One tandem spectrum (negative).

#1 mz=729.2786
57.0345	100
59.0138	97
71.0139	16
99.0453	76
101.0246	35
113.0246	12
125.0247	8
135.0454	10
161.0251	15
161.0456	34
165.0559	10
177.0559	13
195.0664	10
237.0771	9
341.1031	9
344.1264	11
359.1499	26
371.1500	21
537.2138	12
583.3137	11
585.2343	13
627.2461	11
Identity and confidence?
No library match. Tentative formulas, best first: C37H45O15- 0.17. Low-mass fragments fit 99.0453 C5H7O2-, 59.0138 C2H3O2-, 57.0345 C3H5O-. Collision energy 27.5.
